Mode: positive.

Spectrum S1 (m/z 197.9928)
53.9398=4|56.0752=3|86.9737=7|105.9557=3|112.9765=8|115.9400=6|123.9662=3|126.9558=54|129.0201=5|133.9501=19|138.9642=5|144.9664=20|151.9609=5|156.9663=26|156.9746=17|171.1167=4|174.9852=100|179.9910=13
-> Likely inorganic or metal-containing ion. Confidence 0.80. Retention 0.3 min.

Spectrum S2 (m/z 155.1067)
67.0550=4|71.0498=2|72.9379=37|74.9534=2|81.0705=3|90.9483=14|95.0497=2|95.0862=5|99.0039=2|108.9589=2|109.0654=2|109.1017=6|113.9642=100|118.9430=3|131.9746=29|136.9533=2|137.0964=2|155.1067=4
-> Ion C9H15O2+, likely [M+H]+ of C9H14O2; structure open. Some main peaks are unassigned, so the spectrum may be mixed. Retention 0.2 min.

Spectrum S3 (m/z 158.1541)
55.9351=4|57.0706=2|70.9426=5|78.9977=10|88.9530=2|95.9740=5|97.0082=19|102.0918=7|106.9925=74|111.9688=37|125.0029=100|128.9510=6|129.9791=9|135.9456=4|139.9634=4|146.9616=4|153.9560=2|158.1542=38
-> Ion formula probably C9H20NO+. This spectrum alone may not be enough to confirm it. Some main peaks are unassigned, so the spectrum may be mixed. Retention 0.2 min.

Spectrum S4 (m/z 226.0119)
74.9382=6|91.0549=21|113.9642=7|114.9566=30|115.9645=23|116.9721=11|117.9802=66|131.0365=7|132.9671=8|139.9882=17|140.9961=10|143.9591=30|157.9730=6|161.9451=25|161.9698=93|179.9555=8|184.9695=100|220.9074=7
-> Likely inorganic or metal-containing ion. Confidence 0.80. Retention 0.3 min.

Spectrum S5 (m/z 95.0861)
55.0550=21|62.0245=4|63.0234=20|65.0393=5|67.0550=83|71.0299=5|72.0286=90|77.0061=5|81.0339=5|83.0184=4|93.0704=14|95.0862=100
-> Losses from the precursor: C2H4 to 67.0550. Ion formula probably C7H11+. Retention 0.3 min.

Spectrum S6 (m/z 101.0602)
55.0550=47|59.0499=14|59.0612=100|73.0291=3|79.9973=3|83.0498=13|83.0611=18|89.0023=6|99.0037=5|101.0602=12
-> Losses from the precursor: H2O to 83.0498, C2H2O to 59.0499, CH2O2 to 55.0550. Small ions: 59.0612 C2H7N2+, 59.0499 C3H7O+, 55.0550 C4H7+. Retention 0.4 min.

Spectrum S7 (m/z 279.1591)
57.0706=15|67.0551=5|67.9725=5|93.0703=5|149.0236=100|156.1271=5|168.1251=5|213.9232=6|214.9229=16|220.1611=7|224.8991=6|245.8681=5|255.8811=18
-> Ion C16H23O4+, likely [M+H]+ of C16H22O4; structure open. Likely class: Benzene and substituted derivatives. Confidence 0.90. Retention 0.3 min.
Structure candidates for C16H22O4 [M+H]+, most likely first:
- Dibutyl phthalate, CCCCOC(=O)c1ccccc1C(=O)OCCCC (0.30)
- Diisobutyl phthalate, CC(C)COC(=O)c1ccccc1C(=O)OCC(C)C (0.08)
- MEHP, CCCCC(CC)COC(=O)c1ccccc1C(=O)O (0.04)
- not listed (0.58)

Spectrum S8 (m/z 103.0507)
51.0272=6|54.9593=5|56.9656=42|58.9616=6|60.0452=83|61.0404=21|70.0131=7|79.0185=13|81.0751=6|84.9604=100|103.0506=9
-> Losses from the precursor: C2H2O to 61.0404, HNCO to 60.0452. Small ions: 60.0452 C2H6NO+. Retention 0.3 min.

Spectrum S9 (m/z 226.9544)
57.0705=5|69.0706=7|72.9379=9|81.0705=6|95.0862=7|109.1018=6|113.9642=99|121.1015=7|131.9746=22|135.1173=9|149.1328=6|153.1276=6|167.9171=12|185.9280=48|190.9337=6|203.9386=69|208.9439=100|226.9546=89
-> Likely inorganic or metal-containing ion. Confidence 0.80. Retention 0.3 min.

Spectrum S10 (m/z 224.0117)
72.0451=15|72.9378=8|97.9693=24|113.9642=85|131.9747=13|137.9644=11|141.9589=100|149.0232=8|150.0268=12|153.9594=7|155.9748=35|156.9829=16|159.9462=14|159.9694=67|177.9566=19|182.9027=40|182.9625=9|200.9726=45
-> Likely inorganic or metal-containing ion. Confidence 0.80. Retention 0.3 min.

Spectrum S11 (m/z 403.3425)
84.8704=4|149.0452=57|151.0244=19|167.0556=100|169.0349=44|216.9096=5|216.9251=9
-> Likely siloxane background ion. Confidence 0.95. Retention 0.4 min.

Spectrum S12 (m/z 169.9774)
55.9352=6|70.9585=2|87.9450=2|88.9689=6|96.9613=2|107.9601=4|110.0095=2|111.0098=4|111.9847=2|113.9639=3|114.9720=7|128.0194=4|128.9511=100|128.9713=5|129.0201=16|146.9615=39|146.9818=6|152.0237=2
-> Likely inorganic or metal-containing ion. Confidence 0.80. Retention 0.3 min.

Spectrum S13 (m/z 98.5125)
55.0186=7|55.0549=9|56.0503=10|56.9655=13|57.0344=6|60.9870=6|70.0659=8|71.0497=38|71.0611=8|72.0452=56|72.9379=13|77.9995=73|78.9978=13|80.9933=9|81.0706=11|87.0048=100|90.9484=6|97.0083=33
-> No confident match or formula. Retention 0.3 min.

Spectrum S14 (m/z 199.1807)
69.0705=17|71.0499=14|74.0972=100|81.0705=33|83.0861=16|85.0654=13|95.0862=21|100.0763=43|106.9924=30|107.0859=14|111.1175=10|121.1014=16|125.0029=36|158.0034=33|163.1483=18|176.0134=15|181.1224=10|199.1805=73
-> Ion C11H23N2O+, likely [M+H]+ of C11H22N2O; structure open. Confidence 0.79. Retention 0.3 min.
Structure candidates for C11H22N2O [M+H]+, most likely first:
- 3-cyclohexyl-1,1-diethylurea, CCN(CC)C(=O)NC1CCCCC1 (0.35)
- not listed (0.65)

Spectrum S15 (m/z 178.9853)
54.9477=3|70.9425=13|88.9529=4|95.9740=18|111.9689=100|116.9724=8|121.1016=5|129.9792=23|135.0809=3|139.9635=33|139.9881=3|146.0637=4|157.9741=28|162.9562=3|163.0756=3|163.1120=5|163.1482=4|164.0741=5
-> Likely inorganic or metal-containing ion. Confidence 0.80. Retention 0.3 min.

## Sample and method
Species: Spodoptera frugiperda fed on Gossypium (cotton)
Instrument: Q Exactive
Preparation in this study: C18 reversed-phase UPLC on a Thermo Q Exactive, positive polarity, data-dependent MS/MS.
Material: larval midgut content
Method: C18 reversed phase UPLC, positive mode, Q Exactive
Project: Massive Cotton pos gutcontent faeces
Accession: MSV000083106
